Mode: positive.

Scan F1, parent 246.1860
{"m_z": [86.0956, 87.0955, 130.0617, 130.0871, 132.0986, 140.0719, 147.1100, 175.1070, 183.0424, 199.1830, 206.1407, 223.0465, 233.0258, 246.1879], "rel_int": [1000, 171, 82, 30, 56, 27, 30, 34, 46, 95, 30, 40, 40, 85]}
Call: Fragments with one fitting formula: 86.0956 C5H12N+. Commonly read as 86.0956 (leucine or isoleucine immonium), though other structures fit. Tentative formulas, best first: C16H24NO+, score 0.34. Retention time: 2.2 min.

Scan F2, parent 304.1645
{"m_z": [87.0988, 115.0547, 120.0658, 130.0682, 132.0794, 143.0624, 144.0610, 144.0793, 158.1175, 159.0892, 159.1262, 173.0660, 188.0706, 189.0400, 189.0681, 197.1271, 203.0317, 205.0874, 212.9453, 224.0319, 228.1391, 260.1080, 264.0604, 266.0806, 269.1708, 287.1381, 289.1806, 304.1641], "rel_int": [166, 217, 120, 109, 177, 109, 171, 149, 97, 1000, 143, 131, 131, 131, 166, 200, 137, 223, 126, 120, 109, 120, 114, 160, 183, 600, 143, 154], "ion": ["", "C9H7+", "C4H10NO3+", "", "", "", "", "", "C8H16NO2+", "", "", "", "C11H10NO2+", "", "", "C10H17N2O2+", "", "C15H11N+•", "", "", "C15H18NO+", "", "", "", "", "C16H19N2O3+", "", "C16H22N3O3+ precursor"]}
Call: Best ion formula, uncertain: C16H22N3O3+. Likely class: Carboxylic acids and derivatives. Confidence 0.58. Retention time: 2.5 min.
Structure candidates for C16H21N3O3 [M+H]+, most likely first: tryptophylvaline, CC(C)C(NC(=O)C(N)Cc1c[nH]c2ccccc12)C(=O)O (19%); Val-trp, CC(C)C(N)C(=O)NC(Cc1c[nH]c2ccccc12)C(=O)O (4%); COC(=O)C(C)(C)NC(=O)C(N)Cc1c[nH]c2ccccc12 (in silico) (3%); CCCC(NC(=O)C(N)Cc1c[nH]c2ccccc12)C(=O)O (in silico) (3%); not listed (71%)

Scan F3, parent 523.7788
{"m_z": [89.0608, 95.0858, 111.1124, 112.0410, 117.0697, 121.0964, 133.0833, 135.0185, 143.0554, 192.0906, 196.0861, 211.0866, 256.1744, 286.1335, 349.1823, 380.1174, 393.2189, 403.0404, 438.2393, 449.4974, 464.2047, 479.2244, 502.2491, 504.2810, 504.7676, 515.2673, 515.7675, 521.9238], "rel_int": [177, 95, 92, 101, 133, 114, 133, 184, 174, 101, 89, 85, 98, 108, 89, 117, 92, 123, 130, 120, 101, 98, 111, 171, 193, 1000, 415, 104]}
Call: Fragments with one fitting formula: 121.0964 C4H13N2O2+, 117.0697 C9H9+, 95.0858 C7H11+. Retention time: 3.1 min.

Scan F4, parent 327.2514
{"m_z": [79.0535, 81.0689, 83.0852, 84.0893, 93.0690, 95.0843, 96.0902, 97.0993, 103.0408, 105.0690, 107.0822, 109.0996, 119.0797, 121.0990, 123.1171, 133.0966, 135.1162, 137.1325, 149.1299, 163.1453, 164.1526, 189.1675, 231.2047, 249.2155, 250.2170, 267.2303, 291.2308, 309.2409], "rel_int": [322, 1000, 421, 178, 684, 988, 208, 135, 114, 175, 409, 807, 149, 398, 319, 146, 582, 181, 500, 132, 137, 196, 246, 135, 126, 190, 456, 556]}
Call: Likely formula C19H34O4 ([M+H]+, ion C19H35O4+). Retention time: 5.8 min.

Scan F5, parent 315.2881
{"m_z": [79.0530, 80.9790, 81.0689, 83.0855, 85.0984, 90.0532, 93.0728, 95.0854, 97.1022, 98.0671, 109.1022, 110.1048, 117.0600, 121.1005, 135.1180, 137.1295, 149.1338, 165.1625, 175.0924, 179.1786, 193.1943, 219.2088, 221.2408, 261.2556, 262.2564, 279.2652, 297.2780, 298.2845], "rel_int": [170, 78, 501, 329, 94, 120, 133, 541, 193, 78, 739, 107, 102, 593, 240, 107, 154, 112, 78, 130, 78, 167, 94, 1000, 141, 274, 407, 115], "ion": ["", "", "C6H9+", "C6H11+", "", "", "", "C7H11+", "", "", "", "", "", "C9H13+", "", "", "", "C12H21+", "", "", "", "", "", "C19H33+", "", "", "C19H37O2+", ""]}
Call: Best ion formula, uncertain: C19H39O3+. This ion alone may not settle the call. Confidence 0.88. Retention time: 6.5 min.

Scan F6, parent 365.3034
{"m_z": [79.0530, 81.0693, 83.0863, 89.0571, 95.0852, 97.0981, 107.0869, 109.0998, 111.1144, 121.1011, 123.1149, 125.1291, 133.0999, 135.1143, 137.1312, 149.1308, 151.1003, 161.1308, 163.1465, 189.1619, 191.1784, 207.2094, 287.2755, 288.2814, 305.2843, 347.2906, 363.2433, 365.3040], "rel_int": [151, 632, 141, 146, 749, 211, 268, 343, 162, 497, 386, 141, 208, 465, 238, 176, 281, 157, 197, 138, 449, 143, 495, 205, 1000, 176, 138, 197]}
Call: The ion is C23H41O3+. This scan alone may not settle the call. Retention time: 7.2 min.

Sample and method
Organism: Homo sapiens
Acquired on: maXis impact HD
Method: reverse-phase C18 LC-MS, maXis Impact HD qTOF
Extract: 90% ethanol-water
Material: stool (fecal swab)
Study: American Gut Phase 1 - Metabolomics
Tags: human, stool, fecal, metabolome
